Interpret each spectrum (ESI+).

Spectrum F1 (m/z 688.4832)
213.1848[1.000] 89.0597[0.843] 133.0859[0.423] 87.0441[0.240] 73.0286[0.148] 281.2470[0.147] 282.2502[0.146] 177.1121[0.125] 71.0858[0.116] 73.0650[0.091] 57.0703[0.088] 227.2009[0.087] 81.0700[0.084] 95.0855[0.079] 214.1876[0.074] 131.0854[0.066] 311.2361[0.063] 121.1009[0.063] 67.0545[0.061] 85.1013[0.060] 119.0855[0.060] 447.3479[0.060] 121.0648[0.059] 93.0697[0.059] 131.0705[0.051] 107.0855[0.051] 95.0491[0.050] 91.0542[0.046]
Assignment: Likely formula C33H66O13 ([M+NH4]+, ion C33H70NO13+). Confidence 0.90. RT 6.3 min.
Annotated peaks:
  57.0703 C4H9+
  67.0545 C5H7+
  71.0858 C5H11+
  73.0286 C3H5O2+
  73.0650 C4H9O+
  81.0700 C6H9+
  85.1013 C6H13+
  87.0441 C4H7O2+
  89.0597 C4H9O2+
  91.0542 C7H7+
  93.0697 C7H9+
  95.0491 C6H7O+
  95.0855 C7H11+
  107.0855 C8H11+
  119.0855 C9H11+
  121.0648 C8H9O+
  121.1009 C9H13+
  131.0705 C6H11O3+
  131.0854 C10H11+
  177.1121 C8H17O4+
  213.1848 C13H25O2+
  227.2009 C14H27O2+
  281.2470 C18H33O2+
  311.2361 C22H31O+
Structure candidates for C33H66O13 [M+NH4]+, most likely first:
  CCCCCCCCCCC(=O)OCCOCCOCCOCCOCCOCCOCCOCCOCCOCCOCCO (in silico) 0.19
  something else 0.81

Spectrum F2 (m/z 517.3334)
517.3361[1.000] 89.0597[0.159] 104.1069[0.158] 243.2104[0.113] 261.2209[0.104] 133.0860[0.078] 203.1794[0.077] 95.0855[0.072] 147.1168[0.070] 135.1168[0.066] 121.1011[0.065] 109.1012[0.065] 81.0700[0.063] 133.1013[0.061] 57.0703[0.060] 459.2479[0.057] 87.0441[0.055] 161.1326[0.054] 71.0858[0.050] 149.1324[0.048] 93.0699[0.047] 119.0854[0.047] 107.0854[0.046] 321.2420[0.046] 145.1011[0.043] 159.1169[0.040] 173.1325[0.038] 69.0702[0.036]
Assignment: Fragments with one fitting formula: 173.1325 C13H17+, 161.1326 C12H17+, 159.1169 C12H15+, 149.1324 C11H17+, 147.1168 C11H15+, 145.1011 C11H13+, 135.1168 C10H15+, 121.1011 C9H13+, 119.0854 C9H11+, 109.1012 C8H13+, 107.0854 C8H11+, 104.1069 C5H14NO+, 95.0855 C7H11+, 93.0699 C7H9+, 89.0597 C4H9O2+, 87.0441 C4H7O2+, 81.0700 C6H9+, 71.0858 C5H11+, 69.0702 C5H9+, 57.0703 C4H9+. Often a marker: 104.1069 (choline), 89.0597 (polyethylene glycol unit); isomers are possible. Formula: undetermined. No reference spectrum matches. RT 6.3 min.

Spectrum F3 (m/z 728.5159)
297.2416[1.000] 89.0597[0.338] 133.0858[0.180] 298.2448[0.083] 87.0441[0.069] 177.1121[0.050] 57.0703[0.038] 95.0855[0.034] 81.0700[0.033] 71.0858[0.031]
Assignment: Likely formula C36H70O13 ([M+NH4]+, ion C36H74NO13+). Confidence 0.82. RT 6.3 min.
Annotated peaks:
  87.0441 C4H7O2+
  89.0597 C4H9O2+
  177.1121 C8H17O4+
  297.2416 C18H33O3+
Structure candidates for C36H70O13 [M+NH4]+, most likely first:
  O=CCCCCCCCCCCCCCCC(=O)OCCOCCOCCOCCOCCOCCOCCOCCOCCOCCO (in silico) 0.08
  O=C(O)CCCCCCCCCCCCCCCCC(=O)OCCOCCOCCOCCOCCOCCOCCOCCOCCO (in silico) 0.03
  something else 0.89

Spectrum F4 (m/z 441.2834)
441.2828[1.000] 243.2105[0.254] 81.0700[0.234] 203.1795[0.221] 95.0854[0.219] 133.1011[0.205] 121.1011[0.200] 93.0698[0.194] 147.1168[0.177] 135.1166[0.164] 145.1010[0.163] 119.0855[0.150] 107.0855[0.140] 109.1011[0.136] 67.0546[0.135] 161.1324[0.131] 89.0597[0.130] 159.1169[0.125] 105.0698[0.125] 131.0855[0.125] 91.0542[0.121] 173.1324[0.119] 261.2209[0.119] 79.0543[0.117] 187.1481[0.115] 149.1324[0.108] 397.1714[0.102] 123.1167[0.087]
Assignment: Tentative composition C22H42NaO7+. This ion alone may not settle the call. Confidence 0.73. RT 6.4 min.
Annotated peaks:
  67.0546 C5H7+
  79.0543 C6H7+
  81.0700 C6H9+
  89.0597 C4H9O2+
  91.0542 C7H7+
  93.0698 C7H9+
  95.0854 C7H11+
  105.0698 C8H9+
  107.0855 C8H11+
  109.1011 C8H13+
  119.0855 C9H11+
  121.1011 C9H13+
  123.1167 C9H15+
  131.0855 C10H11+
  135.1166 C10H15+
  145.1010 C11H13+
  147.1168 C11H15+
  149.1324 C11H17+
  159.1169 C12H15+
  161.1324 C12H17+
  173.1324 C13H17+
  187.1481 C14H19+
  203.1795 C15H23+
  441.2828 C22H42NaO7+ (precursor)

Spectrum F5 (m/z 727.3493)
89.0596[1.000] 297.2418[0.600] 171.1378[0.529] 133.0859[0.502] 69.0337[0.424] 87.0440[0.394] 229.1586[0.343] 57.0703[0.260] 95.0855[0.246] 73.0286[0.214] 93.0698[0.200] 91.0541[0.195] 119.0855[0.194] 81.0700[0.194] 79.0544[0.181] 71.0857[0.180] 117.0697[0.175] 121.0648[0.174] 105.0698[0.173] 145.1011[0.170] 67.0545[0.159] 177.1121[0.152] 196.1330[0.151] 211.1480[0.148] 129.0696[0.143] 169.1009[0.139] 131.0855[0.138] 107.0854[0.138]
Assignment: Fragments with one fitting formula: 171.1378 C10H19O2+, 169.1009 C13H13+, 145.1011 C11H13+, 131.0855 C10H11+, 129.0696 C10H9+, 121.0648 C8H9O+, 119.0855 C9H11+, 117.0697 C9H9+, 107.0854 C8H11+, 105.0698 C8H9+, 95.0855 C7H11+, 93.0698 C7H9+, 91.0541 C7H7+, 89.0596 C4H9O2+, 87.0440 C4H7O2+, 81.0700 C6H9+, 79.0544 C6H7+, 73.0286 C3H5O2+, 71.0857 C5H11+, 69.0337 C4H5O+, 67.0545 C5H7+, 57.0703 C4H9+. Often a marker: 91.0541 (benzyl or tropylium), 89.0596 (polyethylene glycol unit); isomers are possible. Tentative formulas, best first: C31H55N2O17+ (100% of fragment height). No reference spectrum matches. RT 6.4 min.

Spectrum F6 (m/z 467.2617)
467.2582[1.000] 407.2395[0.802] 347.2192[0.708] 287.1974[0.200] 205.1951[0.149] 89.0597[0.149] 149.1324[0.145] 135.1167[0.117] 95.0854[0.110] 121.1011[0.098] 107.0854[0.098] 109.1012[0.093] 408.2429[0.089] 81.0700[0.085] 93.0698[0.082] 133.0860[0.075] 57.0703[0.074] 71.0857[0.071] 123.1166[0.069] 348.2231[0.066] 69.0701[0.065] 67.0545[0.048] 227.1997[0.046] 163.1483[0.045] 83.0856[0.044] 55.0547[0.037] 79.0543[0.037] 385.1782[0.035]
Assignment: Losses from the precursor: C2H4O2 to 407.2395, C6H12O6 to 287.1974. Fragments with one fitting formula: 163.1483 C12H19+, 149.1324 C11H17+, 135.1167 C10H15+, 123.1166 C9H15+, 121.1011 C9H13+, 109.1012 C8H13+, 107.0854 C8H11+, 95.0854 C7H11+, 93.0698 C7H9+, 89.0597 C4H9O2+, 83.0856 C6H11+, 81.0700 C6H9+, 71.0857 C5H11+, 69.0701 C5H9+, 67.0545 C5H7+, 57.0703 C4H9+. Often a marker: 89.0597 (polyethylene glycol unit); isomers are possible. Tentative formulas, best first: C23H40NaO8+ (93% of fragment height). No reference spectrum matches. RT 6.4 min.

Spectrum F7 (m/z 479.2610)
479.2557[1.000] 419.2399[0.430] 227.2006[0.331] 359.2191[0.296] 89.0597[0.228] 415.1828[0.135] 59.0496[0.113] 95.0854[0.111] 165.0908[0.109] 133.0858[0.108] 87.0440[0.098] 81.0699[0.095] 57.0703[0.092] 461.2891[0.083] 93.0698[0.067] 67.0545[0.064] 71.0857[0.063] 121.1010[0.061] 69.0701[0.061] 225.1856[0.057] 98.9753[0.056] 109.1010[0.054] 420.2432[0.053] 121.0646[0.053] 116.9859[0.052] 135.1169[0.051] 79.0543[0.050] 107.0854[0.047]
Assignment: Losses from the precursor: C2H4O2 to 419.2399. Fragments with one fitting formula: 135.1169 C10H15+, 121.1010 C9H13+, 121.0646 C8H9O+, 109.1010 C8H13+, 107.0854 C8H11+, 95.0854 C7H11+, 93.0698 C7H9+, 89.0597 C4H9O2+, 87.0440 C4H7O2+, 81.0699 C6H9+, 79.0543 C6H7+, 71.0857 C5H11+, 69.0701 C5H9+, 67.0545 C5H7+, 59.0496 C3H7O+, 57.0703 C4H9+. Often a marker: 89.0597 (polyethylene glycol unit); isomers are possible. Tentative formulas, best first: C24H40NaO8+ (87% of fragment height). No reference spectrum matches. RT 6.4 min.

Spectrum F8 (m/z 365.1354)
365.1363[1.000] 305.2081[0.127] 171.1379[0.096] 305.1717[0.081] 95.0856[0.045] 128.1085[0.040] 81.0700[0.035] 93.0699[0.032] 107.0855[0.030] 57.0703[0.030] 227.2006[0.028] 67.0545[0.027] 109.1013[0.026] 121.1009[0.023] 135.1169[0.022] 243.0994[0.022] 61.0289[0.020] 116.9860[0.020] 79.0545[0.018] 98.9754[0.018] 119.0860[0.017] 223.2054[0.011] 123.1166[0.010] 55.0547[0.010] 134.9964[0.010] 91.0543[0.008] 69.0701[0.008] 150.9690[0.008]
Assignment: Likely formula C20H22O5 ([M+Na]+, ion C20H22NaO5+). RT 6.4 min.

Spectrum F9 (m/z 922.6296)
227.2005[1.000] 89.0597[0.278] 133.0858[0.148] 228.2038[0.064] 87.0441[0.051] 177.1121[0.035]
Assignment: [M+NH4]+ of C44H88O18; a weak lead is CCCCCCCCCCCC(=O)OCCOCCOCCOCCOCCOCCOCCOCCOCCOCCOCCOCCOCCOCCOCCOCCO or something close to it. Class: Fatty Acyls. Confidence 0.53. RT 6.5 min.
Annotated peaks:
  87.0441 C4H7O2+
  89.0597 C4H9O2+
  227.2005 C14H27O2+
Structure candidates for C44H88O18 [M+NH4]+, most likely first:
  CCCCCCCCCCCC(=O)OCCOCCOCCOCCOCCOCCOCCOCCOCCOCCOCCOCCOCCOCCOCCOCCO 0.53
  something else 0.47

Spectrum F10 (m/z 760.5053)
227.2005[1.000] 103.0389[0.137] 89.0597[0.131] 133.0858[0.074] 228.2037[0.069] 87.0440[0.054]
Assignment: [M+NH4]+ of C36H70O15; a weak lead is CCCCCCCCCCCC(=O)OCCOCCOCCOCCOCCOCCOCCOCCOCCOCCOCCOCC(=O)O or something close to it. Confidence 0.67. RT 6.6 min.
Annotated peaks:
  87.0440 C4H7O2+
  89.0597 C4H9O2+
  103.0389 C4H7O3+
  227.2005 C14H27O2+
Structure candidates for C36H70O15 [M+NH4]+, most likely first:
  CCCCCCCCCCCC(=O)OCCOCCOCCOCCOCCOCCOCCOCCOCCOCCOCCOCC(=O)O 0.67
  something else 0.33

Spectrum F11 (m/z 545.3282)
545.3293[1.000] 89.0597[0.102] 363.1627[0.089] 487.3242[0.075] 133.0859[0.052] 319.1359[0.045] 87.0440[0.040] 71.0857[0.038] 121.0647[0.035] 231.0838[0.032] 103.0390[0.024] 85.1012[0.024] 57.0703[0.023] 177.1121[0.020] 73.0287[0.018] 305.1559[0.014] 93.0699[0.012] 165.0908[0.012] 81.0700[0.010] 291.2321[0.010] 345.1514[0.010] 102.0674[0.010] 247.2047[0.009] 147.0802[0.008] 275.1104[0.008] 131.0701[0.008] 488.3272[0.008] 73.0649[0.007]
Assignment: [M+Na]+ of C26H50O10; a weak lead is CCCCCCCCCCCC(=O)OCCOCCOCCOCCOCCOCCOCC(=O)O or something close to it. Confidence 0.64. RT 6.7 min.
Annotated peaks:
  57.0703 C4H9+
  71.0857 C5H11+
  73.0287 C3H5O2+
  73.0649 C4H9O+
  81.0700 C6H9+
  85.1012 C6H13+
  87.0440 C4H7O2+
  89.0597 C4H9O2+
  93.0699 C7H9+
  103.0390 C4H7O3+
  121.0647 C8H9O+
  131.0701 C6H11O3+
  147.0802 C10H11O+
  165.0908 C10H13O2+
  177.1121 C8H17O4+
  231.0838 C8H16NaO6+
  247.2047 C17H27O+
  275.1104 C10H20NaO7+
  291.2321 C19H31O2+
  305.1559 C12H26NaO7+
  319.1359 C12H24NaO8+
  345.1514 C14H26NaO8+
  363.1627 C14H28NaO9+
  487.3242 C24H48NaO8+ loss of C2H2O2
  545.3293 C26H50NaO10+ (precursor)
Structure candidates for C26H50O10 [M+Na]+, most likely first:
  CCCCCCCCCCCC(=O)OCCOCCOCCOCCOCCOCCOCC(=O)O 0.64
  something else 0.36

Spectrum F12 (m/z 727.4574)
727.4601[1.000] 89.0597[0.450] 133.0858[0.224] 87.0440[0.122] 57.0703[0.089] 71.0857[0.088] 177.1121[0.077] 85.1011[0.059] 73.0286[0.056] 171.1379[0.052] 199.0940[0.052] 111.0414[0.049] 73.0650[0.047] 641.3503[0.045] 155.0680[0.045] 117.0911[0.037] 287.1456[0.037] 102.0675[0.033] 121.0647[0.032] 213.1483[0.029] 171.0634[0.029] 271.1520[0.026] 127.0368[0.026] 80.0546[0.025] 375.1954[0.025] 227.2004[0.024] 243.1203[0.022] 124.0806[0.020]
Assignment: Likely formula C37H68O12 ([M+Na]+, ion C37H68NaO12+). Confidence 0.71. RT 6.7 min.
Annotated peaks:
  57.0703 C4H9+
  71.0857 C5H11+
  73.0286 C3H5O2+
  73.0650 C4H9O+
  85.1011 C6H13+
  87.0440 C4H7O2+
  89.0597 C4H9O2+
  111.0414 C4H8NaO2+
  117.0911 C6H13O2+
  121.0647 C8H9O+
  127.0368 C4H8NaO3+
  155.0680 C6H12NaO3+
  171.0634 C6H12NaO4+
  171.1379 C10H19O2+
  177.1121 C8H17O4+
  199.0940 C8H16NaO4+
  213.1483 C12H21O3+
  227.2004 C14H27O2+
  243.1203 C10H20NaO5+
  271.1520 C12H24NaO5+
  287.1456 C12H24NaO6+
  375.1954 C25H27O3+
  641.3503 C31H54NaO12+ loss of C6H14
  727.4601 C37H68NaO12+ (precursor)
Structure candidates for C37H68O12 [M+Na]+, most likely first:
  CCCCCCC(C)(C)c1ccc(OCCOCCOCCOCCOCCOCCOCCOCCOCCOCCOCCO)cc1 0.14
  CCCCCCCCCc1ccc(OCCOCCOCCOCCOCCOCCOCCOCCOCCOCCOCCO)cc1 0.06
  something else 0.80

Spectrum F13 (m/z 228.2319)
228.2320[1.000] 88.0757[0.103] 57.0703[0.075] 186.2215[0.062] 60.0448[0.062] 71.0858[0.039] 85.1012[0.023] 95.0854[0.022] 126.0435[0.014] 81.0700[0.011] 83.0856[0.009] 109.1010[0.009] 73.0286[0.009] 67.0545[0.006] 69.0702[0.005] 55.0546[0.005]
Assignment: [M+H]+ of C14H29NO; a weak lead is N-dodecylacetamide, CCCCCCCCCCCCNC(C)=O or something close to it. Confidence 0.50. RT 6.7 min.
Annotated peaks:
  55.0546 C4H7+
  57.0703 C4H9+
  60.0448 C2H6NO+
  67.0545 C5H7+
  69.0702 C5H9+
  71.0858 C5H11+
  81.0700 C6H9+
  83.0856 C6H11+
  85.1012 C6H13+
  88.0757 C4H10NO+
  95.0854 C7H11+
  109.1010 C8H13+
  186.2215 C12H28N+ loss of C2H2O
  228.2320 C14H30NO+ (precursor)
Structure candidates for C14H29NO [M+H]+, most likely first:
  N-dodecylacetamide, CCCCCCCCCCCCNC(C)=O 0.50
  CC(=O)NCCCCCCCCCC(C)C (in silico) 0.03
  something else 0.47

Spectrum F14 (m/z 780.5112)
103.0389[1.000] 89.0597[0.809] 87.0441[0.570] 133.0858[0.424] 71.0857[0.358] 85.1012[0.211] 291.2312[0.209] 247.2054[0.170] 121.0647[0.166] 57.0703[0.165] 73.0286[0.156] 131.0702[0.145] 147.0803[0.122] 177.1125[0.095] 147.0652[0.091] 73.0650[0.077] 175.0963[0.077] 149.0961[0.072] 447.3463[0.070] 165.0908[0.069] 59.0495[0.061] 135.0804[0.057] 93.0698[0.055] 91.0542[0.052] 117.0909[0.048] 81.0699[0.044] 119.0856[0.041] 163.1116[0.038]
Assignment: [M+NH4]+ of C39H70O14; a weak lead is CCCCCCCCCc1ccc(OCCOCCOCCOCCOCCOCCOCCOCCOCCOCCOCCOCC(=O)O)cc1 or something close to it. Confidence 0.53. RT 6.7 min.
Annotated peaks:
  57.0703 C4H9+
  59.0495 C3H7O+
  71.0857 C5H11+
  73.0286 C3H5O2+
  73.0650 C4H9O+
  81.0699 C6H9+
  85.1012 C6H13+
  87.0441 C4H7O2+
  89.0597 C4H9O2+
  91.0542 C7H7+
  93.0698 C7H9+
  103.0389 C4H7O3+
  117.0909 C6H13O2+
  119.0856 C9H11+
  121.0647 C8H9O+
  131.0702 C6H11O3+
  135.0804 C9H11O+
  147.0652 C6H11O4+
  147.0803 C10H11O+
  149.0961 C10H13O+
  165.0908 C10H13O2+
  175.0963 C8H15O4+
  177.1125 C8H17O4+
  247.2054 C17H27O+
  291.2312 C19H31O2+
Structure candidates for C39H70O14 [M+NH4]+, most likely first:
  CCCCCCCCCc1ccc(OCCOCCOCCOCCOCCOCCOCCOCCOCCOCCOCCOCC(=O)O)cc1 0.43
  CCC(C)CCC(CC)c1ccc(OCCOCCOCCOCCOCCOCCOCCOCCOCCOCCOCCOCC(=O)O)cc1 0.06
  something else 0.51

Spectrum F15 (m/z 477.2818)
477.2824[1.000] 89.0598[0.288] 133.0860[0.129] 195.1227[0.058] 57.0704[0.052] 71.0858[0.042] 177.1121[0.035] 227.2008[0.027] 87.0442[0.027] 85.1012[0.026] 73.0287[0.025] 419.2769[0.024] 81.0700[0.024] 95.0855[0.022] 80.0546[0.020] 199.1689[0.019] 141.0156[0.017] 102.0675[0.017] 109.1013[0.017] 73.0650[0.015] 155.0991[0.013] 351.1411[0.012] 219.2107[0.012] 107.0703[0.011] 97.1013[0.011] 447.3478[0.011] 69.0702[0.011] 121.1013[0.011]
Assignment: Tentative composition C25H42NaO7+. Confidence 0.77. RT 6.8 min.
Annotated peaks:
  57.0704 C4H9+
  71.0858 C5H11+
  73.0287 C3H5O2+
  73.0650 C4H9O+
  81.0700 C6H9+
  85.1012 C6H13+
  87.0442 C4H7O2+
  95.0855 C7H11+
  109.1013 C8H13+
  141.0156 C4H6NaO4+
  195.1227 C8H19O5+
  199.1689 C12H23O2+
  219.2107 C16H27+
  227.2008 C14H27O2+
  351.1411 C16H24NaO7+
  419.2769 C23H40NaO5+ loss of C2H2O2
  477.2824 C25H42NaO7+ (precursor)

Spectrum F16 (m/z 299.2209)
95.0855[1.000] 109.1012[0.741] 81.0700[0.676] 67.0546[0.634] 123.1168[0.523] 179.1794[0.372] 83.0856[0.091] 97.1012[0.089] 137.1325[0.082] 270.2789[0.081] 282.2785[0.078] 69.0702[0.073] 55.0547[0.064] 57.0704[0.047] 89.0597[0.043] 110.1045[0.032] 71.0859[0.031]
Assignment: Likely formula C17H30O4 ([M+H]+, ion C17H31O4+). Confidence 0.85. RT 6.8 min.
Annotated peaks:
  55.0547 C4H7+
  57.0704 C4H9+
  67.0546 C5H7+
  69.0702 C5H9+
  81.0700 C6H9+
  83.0856 C6H11+
  95.0855 C7H11+
  97.1012 C7H13+
  109.1012 C8H13+
  123.1168 C9H15+
  137.1325 C10H17+
  179.1794 C13H23+

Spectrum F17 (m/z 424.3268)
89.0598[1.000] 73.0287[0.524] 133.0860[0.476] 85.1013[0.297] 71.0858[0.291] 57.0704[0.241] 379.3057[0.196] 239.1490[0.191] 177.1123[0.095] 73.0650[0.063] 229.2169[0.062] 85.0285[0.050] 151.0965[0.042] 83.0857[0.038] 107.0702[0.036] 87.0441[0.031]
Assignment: Likely formula C21H42O7 ([M+NH4]+, ion C21H46NO7+). Class: Carboxylic acids and derivatives. Confidence 0.82. RT 6.8 min.
Annotated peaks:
  57.0704 C4H9+
  71.0858 C5H11+
  73.0287 C3H5O2+
  73.0650 C4H9O+
  85.0285 C4H5O2+
  85.1013 C6H13+
  89.0598 C4H9O2+
  151.0965 C6H15O4+
  177.1123 C8H17O4+
  229.2169 C14H29O2+
  239.1490 C10H23O6+
  379.3057 C20H43O6+ loss of CH3NO
Structure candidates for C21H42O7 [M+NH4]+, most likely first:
  CCCCCCCCCCOCCOCCOCCOCCOCCOC=O (in silico) 0.17
  something else 0.83

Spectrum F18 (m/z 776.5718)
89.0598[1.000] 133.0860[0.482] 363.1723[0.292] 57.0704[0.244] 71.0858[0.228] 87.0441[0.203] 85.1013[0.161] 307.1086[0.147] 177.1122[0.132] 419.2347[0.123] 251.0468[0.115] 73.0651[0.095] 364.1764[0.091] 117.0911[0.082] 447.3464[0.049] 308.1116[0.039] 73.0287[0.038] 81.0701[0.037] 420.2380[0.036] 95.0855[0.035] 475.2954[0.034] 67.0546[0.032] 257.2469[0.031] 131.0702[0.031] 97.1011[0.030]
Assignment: Likely formula C38H78O14 ([M+NH4]+, ion C38H82NO14+). Confidence 0.89. RT 6.9 min.
Annotated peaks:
  57.0704 C4H9+
  71.0858 C5H11+
  73.0651 C4H9O+
  85.1013 C6H13+
  87.0441 C4H7O2+
  89.0598 C4H9O2+
  117.0911 C6H13O2+
  177.1122 C8H17O4+
Structure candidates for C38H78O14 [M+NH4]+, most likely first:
  CCCCCCCCCCCCOCCOCCOCCOCCOCCOCCOCCOCCOCCOCCOCCOCCOCCO 0.47
  something else 0.53

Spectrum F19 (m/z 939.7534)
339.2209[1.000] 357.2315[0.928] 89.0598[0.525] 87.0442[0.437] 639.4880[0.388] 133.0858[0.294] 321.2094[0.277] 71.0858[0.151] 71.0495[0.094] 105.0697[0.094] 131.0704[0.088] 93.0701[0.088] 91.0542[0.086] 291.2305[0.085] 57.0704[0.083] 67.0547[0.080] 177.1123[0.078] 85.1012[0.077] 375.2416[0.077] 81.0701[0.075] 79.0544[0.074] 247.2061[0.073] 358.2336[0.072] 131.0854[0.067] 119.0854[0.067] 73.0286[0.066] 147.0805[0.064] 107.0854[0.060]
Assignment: Fragments with one fitting formula: 131.0854 C10H11+, 131.0704 C6H11O3+, 119.0854 C9H11+, 107.0854 C8H11+, 105.0697 C8H9+, 93.0701 C7H9+, 91.0542 C7H7+, 89.0598 C4H9O2+, 87.0442 C4H7O2+, 85.1012 C6H13+, 81.0701 C6H9+, 79.0544 C6H7+, 73.0286 C3H5O2+, 71.0858 C5H11+, 71.0495 C4H7O+, 67.0547 C5H7+, 57.0704 C4H9+. Often a marker: 89.0598 (polyethylene glycol unit); isomers are possible. Formula: undetermined. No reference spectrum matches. RT 6.9 min.

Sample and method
Sample origin: Homo sapiens
MS platform: Q Exactive
Study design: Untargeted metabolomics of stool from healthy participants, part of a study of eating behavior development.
Clinical group: healthy
Material: stool
Extract: ethanol-water (9:1)
Method: C18 RP-UHPLC, Q Exactive, positive mode
Project: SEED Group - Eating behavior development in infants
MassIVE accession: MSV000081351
